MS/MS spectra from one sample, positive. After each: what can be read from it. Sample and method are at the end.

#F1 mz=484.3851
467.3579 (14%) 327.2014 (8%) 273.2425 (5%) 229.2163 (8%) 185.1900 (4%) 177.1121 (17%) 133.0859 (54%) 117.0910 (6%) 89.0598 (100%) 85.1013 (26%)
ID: [M+NH4]+ of C24H50O8; a weak lead is CCCCCCCCCCOCCOCCOCCOCCOCCOCCOCCO or something close to it. Confidence 0.66. It comes off at 620 s.
Assigned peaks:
467.3579 C24H51O8+
327.2014 C14H31O8+
229.2163 C14H29O2+
185.1900 C12H25O+
177.1121 C8H17O4+
133.0859 C6H13O3+
117.0910 C6H13O2+
89.0598 C4H9O2+
85.1013 C6H13+
Ranked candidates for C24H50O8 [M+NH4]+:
CCCCCCCCCCOCCOCCOCCOCCOCCOCCOCCO (66%)
not listed (34%)

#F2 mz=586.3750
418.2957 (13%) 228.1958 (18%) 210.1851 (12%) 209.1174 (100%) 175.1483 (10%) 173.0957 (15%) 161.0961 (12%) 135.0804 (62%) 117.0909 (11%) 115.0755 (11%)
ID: Likely formula C34H51NO7 ([M+H]+, ion C34H52NO7+). Confidence 0.84. It comes off at 614 s.
Assigned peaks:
418.2957 C25H40NO4+
228.1958 C13H26NO2+
210.1851 C13H24NO+
209.1174 C12H17O3+
175.1483 C13H19+
173.0957 C12H13O+
161.0961 C11H13O+
135.0804 C9H11O+
117.0909 C6H13O2+
115.0755 C6H11O2+

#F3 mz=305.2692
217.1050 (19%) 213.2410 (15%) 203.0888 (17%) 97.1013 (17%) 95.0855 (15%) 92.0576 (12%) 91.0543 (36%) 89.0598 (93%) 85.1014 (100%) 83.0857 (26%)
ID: Likely formula C17H36O4 ([M+H]+, ion C17H37O4+). Confidence 0.82. It comes off at 629 s.
Assigned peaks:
97.1013 C7H13+
95.0855 C7H11+
91.0543 C7H7+
85.1014 C6H13+
83.0857 C6H11+

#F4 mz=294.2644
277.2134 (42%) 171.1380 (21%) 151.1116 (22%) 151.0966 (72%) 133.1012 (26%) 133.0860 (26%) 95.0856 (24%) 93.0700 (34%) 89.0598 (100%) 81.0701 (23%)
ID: [M+NH4]+ of C15H32O4; a weak lead is 2-[2-(2-nonoxyethoxy)ethoxy]ethanol, CCCCCCCCCOCCOCCOCCO or something close to it. Confidence 0.51. It comes off at 604 s.
Assigned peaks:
151.1116 C10H15O+
151.0966 C6H15O4+
133.1012 C10H13+
95.0856 C7H11+
93.0700 C7H9+
81.0701 C6H9+
Ranked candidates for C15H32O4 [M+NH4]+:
2-[2-(2-nonoxyethoxy)ethoxy]ethanol, CCCCCCCCCOCCOCCOCCO (22%)
2-[2-(2-nonan-2-yloxyethoxy)ethoxy]ethanol, CCCCCCCC(C)OCCOCCOCCO (3%)
not listed (75%)

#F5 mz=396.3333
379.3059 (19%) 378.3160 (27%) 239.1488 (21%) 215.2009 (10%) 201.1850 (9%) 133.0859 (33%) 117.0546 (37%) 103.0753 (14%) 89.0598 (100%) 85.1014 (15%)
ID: Precursor loses NH3 to 379.3059. Fragments with one fitting formula: 133.0859 C6H13O3+, 117.0546 C5H9O3+, 103.0753 C5H11O2+, 89.0598 C4H9O2+, 85.1014 C6H13+. Commonly read as 133.0859 (polyethylene glycol unit), 89.0598 (polyethylene glycol unit), though other structures fit. No formula scored well. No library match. It comes off at 614 s.

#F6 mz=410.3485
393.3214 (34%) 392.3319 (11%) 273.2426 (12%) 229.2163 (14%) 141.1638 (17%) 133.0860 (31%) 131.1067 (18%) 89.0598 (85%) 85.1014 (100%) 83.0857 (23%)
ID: [M+NH4]+ of C21H44O6; a weak lead is 2-[2-[2-[2-(2-undecoxyethoxy)ethoxy]ethoxy]ethoxy]ethanol, CCCCCCCCCCCOCCOCCOCCOCCOCCO or something close to it. Class: Organooxygen compounds. Confidence 0.51. It comes off at 627 s.
Assigned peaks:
393.3214 C21H45O6+
141.1638 C10H21+
131.1067 C7H15O2+
85.1014 C6H13+
83.0857 C6H11+

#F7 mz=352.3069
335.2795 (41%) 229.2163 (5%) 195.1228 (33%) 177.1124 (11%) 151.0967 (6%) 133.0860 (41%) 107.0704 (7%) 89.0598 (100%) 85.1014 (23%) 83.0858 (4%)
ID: Precursor loses NH3 to 335.2795. Fragments with one fitting formula: 151.0967 C6H15O4+, 133.0860 C6H13O3+, 107.0704 C4H11O3+, 89.0598 C4H9O2+, 85.1014 C6H13+. Commonly read as 133.0860 (polyethylene glycol unit), 89.0598 (polyethylene glycol unit), though other structures fit. No formula scored well. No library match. It comes off at 626 s.

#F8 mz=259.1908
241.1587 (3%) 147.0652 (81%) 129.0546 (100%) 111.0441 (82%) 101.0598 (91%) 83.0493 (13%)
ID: [M+H]+ of C14H26O4; probably Mono(2-ethylhexyl) adipate, CCCCC(CC)COC(=O)CCCCC(=O)O or a near isomer. Class: Fatty Acyls. Confidence 0.82. It comes off at 606 s.
Assigned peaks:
147.0652 C6H11O4+
129.0546 C6H9O3+
111.0441 C6H7O2+
101.0598 C5H9O2+
83.0493 C5H7O+
Ranked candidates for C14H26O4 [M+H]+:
Mono(2-ethylhexyl) adipate, CCCCC(CC)COC(=O)CCCCC(=O)O (20%)
Diisobutyl adipate, CC(C)COC(=O)CCCCC(=O)OCC(C)C (4%)
not listed (76%)

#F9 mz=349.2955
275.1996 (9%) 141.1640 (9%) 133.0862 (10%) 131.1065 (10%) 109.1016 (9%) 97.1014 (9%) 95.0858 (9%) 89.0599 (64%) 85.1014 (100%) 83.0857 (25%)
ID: Likely formula C19H40O5 ([M+H]+, ion C19H41O5+). Confidence 0.93. It comes off at 629 s.
Assigned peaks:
141.1640 C10H21+
131.1065 C7H15O2+
109.1016 C8H13+
97.1014 C7H13+
95.0858 C7H11+
85.1014 C6H13+
83.0857 C6H11+
Ranked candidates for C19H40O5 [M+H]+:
CCCCCCCCCCOCCOCCOCCOCC(C)O (in silico) (8%)
CCCCCCCCCCOCC(C)OCCOCCOCCO (in silico) (3%)
CCCCCCCCCCOCCOCCOCCOCCCO (in silico) (3%)
not listed (86%)

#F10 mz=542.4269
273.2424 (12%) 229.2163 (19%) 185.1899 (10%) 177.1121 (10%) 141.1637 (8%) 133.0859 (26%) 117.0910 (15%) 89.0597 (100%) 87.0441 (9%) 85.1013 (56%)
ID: [M+NH4]+ of C27H56O9; a weak lead is CCCCCCCCCCCOCCOCCOCCOCCOCCOCCOCCOCCO or something close to it. Confidence 0.50. It comes off at 629 s.
Assigned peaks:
273.2424 C16H33O3+
229.2163 C14H29O2+
185.1899 C12H25O+
177.1121 C8H17O4+
141.1637 C10H21+
133.0859 C6H13O3+
117.0910 C6H13O2+
89.0597 C4H9O2+
87.0441 C4H7O2+
85.1013 C6H13+

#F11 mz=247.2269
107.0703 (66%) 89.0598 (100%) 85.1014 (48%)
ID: [M+H]+ of C14H30O3; a weak lead is 2-(2-decoxyethoxy)ethanol, CCCCCCCCCCOCCOCCO or something close to it. Class: Organooxygen compounds. Confidence 0.61. It comes off at 624 s.
Assigned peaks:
107.0703 C4H11O3+
85.1014 C6H13+
Ranked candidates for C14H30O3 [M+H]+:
2-(2-decoxyethoxy)ethanol, CCCCCCCCCCOCCOCCO (61%)
2-[2-(8-methylnonoxy)ethoxy]ethanol, CC(C)CCCCCCCOCCOCCO (5%)
not listed (34%)

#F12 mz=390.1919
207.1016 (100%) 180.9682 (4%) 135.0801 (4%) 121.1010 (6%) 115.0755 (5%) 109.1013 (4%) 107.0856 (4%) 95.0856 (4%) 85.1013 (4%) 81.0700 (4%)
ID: Likely formula C21H24O6 ([M+NH4]+, ion C21H28NO6+). Confidence 0.86. It comes off at 604 s.
Assigned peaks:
207.1016 C12H15O3+
121.1010 C9H13+
115.0755 C6H11O2+
107.0856 C8H11+
95.0856 C7H11+

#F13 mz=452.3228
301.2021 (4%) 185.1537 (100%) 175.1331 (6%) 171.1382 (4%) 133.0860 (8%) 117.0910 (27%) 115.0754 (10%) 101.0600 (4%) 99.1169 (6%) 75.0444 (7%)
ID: Likely formula C22H42O8 ([M+NH4]+, ion C22H46NO8+). Confidence 0.84. It comes off at 609 s.
Assigned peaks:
185.1537 C11H21O2+
175.1331 C9H19O3+
133.0860 C6H13O3+
117.0910 C6H13O2+
115.0754 C6H11O2+
99.1169 C7H15+
75.0444 C3H7O2+

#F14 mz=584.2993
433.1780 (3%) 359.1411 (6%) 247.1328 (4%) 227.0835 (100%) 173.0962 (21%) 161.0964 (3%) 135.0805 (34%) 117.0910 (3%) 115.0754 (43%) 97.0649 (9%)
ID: Formula candidates: C29H47NO9P+ (score 0.74, explains 92%). If C29H47NO9P+: peaks explained: 227.0835 C11H16O3P+, 173.0962 C12H13O+, 135.0805 C9H11O+, 115.0754 C6H11O2+, 97.0649 C6H9O+. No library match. It comes off at 608 s.

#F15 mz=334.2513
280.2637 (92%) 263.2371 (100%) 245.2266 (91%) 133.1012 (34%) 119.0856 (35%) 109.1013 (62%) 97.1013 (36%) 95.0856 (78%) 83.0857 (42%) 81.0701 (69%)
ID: Fragments with one fitting formula: 133.1012 C10H13+, 119.0856 C9H11+, 109.1013 C8H13+, 97.1013 C7H13+, 95.0856 C7H11+, 83.0857 C6H11+, 81.0701 C6H9+. No formula scored well. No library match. It comes off at 627 s.

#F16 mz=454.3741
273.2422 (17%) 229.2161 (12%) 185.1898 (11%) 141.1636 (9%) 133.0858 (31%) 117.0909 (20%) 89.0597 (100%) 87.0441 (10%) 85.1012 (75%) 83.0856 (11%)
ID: [M+NH4]+ of C23H48O7; a weak lead is CCCCCCCCCCCOCCOCCOCCOCCOCCOCCO or something close to it. Confidence 0.51. It comes off at 632 s.
Assigned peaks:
229.2161 C14H29O2+
185.1898 C12H25O+
141.1636 C10H21+
133.0858 C6H13O3+
117.0909 C6H13O2+
89.0597 C4H9O2+
87.0441 C4H7O2+
85.1012 C6H13+
83.0856 C6H11+

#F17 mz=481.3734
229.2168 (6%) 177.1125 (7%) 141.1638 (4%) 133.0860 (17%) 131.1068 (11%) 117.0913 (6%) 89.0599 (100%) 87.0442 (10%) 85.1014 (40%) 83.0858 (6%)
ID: Likely formula C25H52O8 ([M+H]+, ion C25H53O8+). Class: Organooxygen compounds. Confidence 0.90. It comes off at 633 s.
Assigned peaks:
229.2168 C14H29O2+
177.1125 C8H17O4+
141.1638 C10H21+
133.0860 C6H13O3+
131.1068 C7H15O2+
117.0913 C6H13O2+
89.0599 C4H9O2+
87.0442 C4H7O2+
85.1014 C6H13+
83.0858 C6H11+
Ranked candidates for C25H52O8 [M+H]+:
CCCCCCCCCCOCCOCCOCCOCCOCCOCCOCCOC (6%)
CCCCCCCCCCOCCOCCOCC(C)OCCOCCOCCOCCO (in silico) (6%)
not listed (88%)

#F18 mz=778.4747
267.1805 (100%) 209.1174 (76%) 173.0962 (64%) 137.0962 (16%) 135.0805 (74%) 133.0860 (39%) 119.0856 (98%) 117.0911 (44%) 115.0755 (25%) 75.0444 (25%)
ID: Likely formula C42H64O12 ([M+NH4]+, ion C42H68NO12+). Confidence 0.82. It comes off at 616 s.
Assigned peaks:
267.1805 C12H27O6+
209.1174 C12H17O3+
173.0962 C12H13O+
137.0962 C9H13O+
135.0805 C9H11O+
119.0856 C9H11+
117.0911 C6H13O2+
115.0755 C6H11O2+
75.0444 C3H7O2+

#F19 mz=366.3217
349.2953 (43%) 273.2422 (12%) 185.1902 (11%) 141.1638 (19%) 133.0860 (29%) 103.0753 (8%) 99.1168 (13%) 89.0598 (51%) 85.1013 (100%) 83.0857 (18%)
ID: Precursor loses NH3 to 349.2953. Fragments with one fitting formula: 141.1638 C10H21+, 133.0860 C6H13O3+, 103.0753 C5H11O2+, 99.1168 C7H15+, 89.0598 C4H9O2+, 85.1013 C6H13+, 83.0857 C6H11+. Commonly read as 133.0860 (polyethylene glycol unit), 89.0598 (polyethylene glycol unit), though other structures fit. No formula scored well. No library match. It comes off at 628 s.

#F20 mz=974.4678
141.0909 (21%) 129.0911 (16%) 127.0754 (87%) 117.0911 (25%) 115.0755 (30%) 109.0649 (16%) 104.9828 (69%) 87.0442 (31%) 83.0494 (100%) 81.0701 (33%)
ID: Fragments with one fitting formula: 141.0909 C8H13O2+, 129.0911 C7H13O2+, 127.0754 C7H11O2+, 117.0911 C6H13O2+, 115.0755 C6H11O2+, 109.0649 C7H9O+, 87.0442 C4H7O2+, 83.0494 C5H7O+, 81.0701 C6H9+. No formula scored well. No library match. It comes off at 608 s.

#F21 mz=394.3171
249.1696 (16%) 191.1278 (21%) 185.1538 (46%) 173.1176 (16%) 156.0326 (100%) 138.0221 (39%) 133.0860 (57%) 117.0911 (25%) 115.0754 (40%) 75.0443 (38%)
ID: Likely formula C20H40O6 ([M+NH4]+, ion C20H44NO6+). Confidence 0.96. It comes off at 626 s.
Assigned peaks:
249.1696 C12H25O5+
191.1278 C9H19O4+
185.1538 C11H21O2+
173.1176 C9H17O3+
133.0860 C6H13O3+
117.0911 C6H13O2+
115.0754 C6H11O2+
75.0443 C3H7O2+

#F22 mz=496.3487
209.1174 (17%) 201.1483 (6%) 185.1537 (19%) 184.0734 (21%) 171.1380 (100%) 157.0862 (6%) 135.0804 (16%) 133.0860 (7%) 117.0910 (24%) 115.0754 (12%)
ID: Likely formula C24H46O9 ([M+NH4]+, ion C24H50NO9+). Confidence 0.89. It comes off at 608 s.
Assigned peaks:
209.1174 C12H17O3+
201.1483 C11H21O3+
185.1537 C11H21O2+
184.0734 C9H12O4+•
171.1380 C10H19O2+
157.0862 C8H13O3+
135.0804 C9H11O+
133.0860 C6H13O3+
117.0910 C6H13O2+
115.0754 C6H11O2+

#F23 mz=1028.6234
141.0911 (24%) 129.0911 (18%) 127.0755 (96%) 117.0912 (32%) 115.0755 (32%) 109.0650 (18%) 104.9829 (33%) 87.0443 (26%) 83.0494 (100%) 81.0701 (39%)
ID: Fragments with one fitting formula: 141.0911 C8H13O2+, 129.0911 C7H13O2+, 127.0755 C7H11O2+, 117.0912 C6H13O2+, 115.0755 C6H11O2+, 109.0650 C7H9O+, 87.0443 C4H7O2+, 83.0494 C5H7O+, 81.0701 C6H9+. No formula scored well. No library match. It comes off at 615 s.

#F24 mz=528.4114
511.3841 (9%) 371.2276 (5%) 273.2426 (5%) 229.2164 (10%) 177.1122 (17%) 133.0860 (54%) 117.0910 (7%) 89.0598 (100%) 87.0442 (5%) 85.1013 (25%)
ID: [M+NH4]+ of C26H54O9; a weak lead is CCCCCCCCCCOCCOCCOCCOCCOCCOCCOCCOCCO or something close to it. Class: Organooxygen compounds. Confidence 0.70. It comes off at 620 s.
Assigned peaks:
511.3841 C26H55O9+
371.2276 C16H35O9+
273.2426 C16H33O3+
229.2164 C14H29O2+
177.1122 C8H17O4+
133.0860 C6H13O3+
117.0910 C6H13O2+
89.0598 C4H9O2+
87.0442 C4H7O2+
85.1013 C6H13+
Ranked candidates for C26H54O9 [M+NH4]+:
CCCCCCCCCCOCCOCCOCCOCCOCCOCCOCCOCCO (70%)
not listed (30%)

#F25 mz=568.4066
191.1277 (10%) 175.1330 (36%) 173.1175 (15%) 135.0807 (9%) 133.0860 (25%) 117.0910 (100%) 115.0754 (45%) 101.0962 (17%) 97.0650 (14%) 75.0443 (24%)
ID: Likely formula C28H54O10 ([M+NH4]+, ion C28H58NO10+). Confidence 0.83. It comes off at 612 s.
Assigned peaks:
191.1277 C9H19O4+
175.1330 C9H19O3+
173.1175 C9H17O3+
135.0807 C9H11O+
133.0860 C6H13O3+
117.0910 C6H13O2+
115.0754 C6H11O2+
101.0962 C6H13O+
97.0650 C6H9O+
75.0443 C3H7O2+

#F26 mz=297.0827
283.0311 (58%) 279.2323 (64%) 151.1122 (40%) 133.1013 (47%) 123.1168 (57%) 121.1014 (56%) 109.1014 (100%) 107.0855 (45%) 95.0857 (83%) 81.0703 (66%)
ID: Fragments with one fitting formula: 133.1013 C10H13+, 107.0855 C8H11+, 95.0857 C7H11+, 81.0703 C6H9+. No formula scored well. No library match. It comes off at 632 s.

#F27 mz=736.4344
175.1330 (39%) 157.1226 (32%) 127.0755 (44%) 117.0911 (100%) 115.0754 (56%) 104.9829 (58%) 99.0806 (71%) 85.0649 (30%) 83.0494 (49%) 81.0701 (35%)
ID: Fragments with one fitting formula: 157.1226 C9H17O2+, 127.0755 C7H11O2+, 117.0911 C6H13O2+, 115.0754 C6H11O2+, 99.0806 C6H11O+, 85.0649 C5H9O+, 83.0494 C5H7O+, 81.0701 C6H9+. No formula scored well. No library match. It comes off at 610 s.

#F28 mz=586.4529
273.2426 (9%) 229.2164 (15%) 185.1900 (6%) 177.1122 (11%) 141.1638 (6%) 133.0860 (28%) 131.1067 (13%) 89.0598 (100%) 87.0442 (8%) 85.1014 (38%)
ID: [M+NH4]+ of C29H60O10; a weak lead is CCCCCCCCCCCOCCOCCOCCOCCOCCOCCOCCOCCOCCO or something close to it. Class: Organooxygen compounds. Confidence 0.51. It comes off at 630 s.
Assigned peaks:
273.2426 C16H33O3+
229.2164 C14H29O2+
185.1900 C12H25O+
177.1122 C8H17O4+
141.1638 C10H21+
133.0860 C6H13O3+
131.1067 C7H15O2+
89.0598 C4H9O2+
87.0442 C4H7O2+
85.1014 C6H13+

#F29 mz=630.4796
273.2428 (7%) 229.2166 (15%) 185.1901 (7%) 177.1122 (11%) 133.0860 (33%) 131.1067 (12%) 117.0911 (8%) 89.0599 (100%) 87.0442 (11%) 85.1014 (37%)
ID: [M+NH4]+ of C31H64O11; a weak lead is CCCCCCCCCCCOCCOCCOCCOCCOCCOCCOCCOCCOCCOCCO or something close to it. Class: Organooxygen compounds. Confidence 0.52. It comes off at 629 s.
Assigned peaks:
273.2428 C16H33O3+
229.2166 C14H29O2+
185.1901 C12H25O+
177.1122 C8H17O4+
133.0860 C6H13O3+
131.1067 C7H15O2+
117.0911 C6H13O2+
89.0599 C4H9O2+
87.0442 C4H7O2+
85.1014 C6H13+

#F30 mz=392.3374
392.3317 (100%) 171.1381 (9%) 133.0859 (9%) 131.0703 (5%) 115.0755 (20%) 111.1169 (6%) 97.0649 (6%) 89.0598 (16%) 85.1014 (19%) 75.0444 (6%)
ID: Formula candidates: C21H46NO5+ (score 0.85, explains 97%). If C21H46NO5+: assigned ions: 171.1381 C10H19O2+, 131.0703 C6H11O3+, 115.0755 C6H11O2+, 111.1169 C8H15+, 97.0649 C6H9O+, 85.1014 C6H13+, 75.0444 C3H7O2+. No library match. It comes off at 638 s.

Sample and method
Source given for the study: environmental samples
MS platform: Q Exactive
Preparation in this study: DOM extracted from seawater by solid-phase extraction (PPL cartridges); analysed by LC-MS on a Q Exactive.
Sample metadata: setting: coral reef; extract: solid-phase extraction (PPL); method: Q Exactive LC-MS; material: coral reef seawater dissolved organic matter
Data set: DOM - Curacao Coral Reef
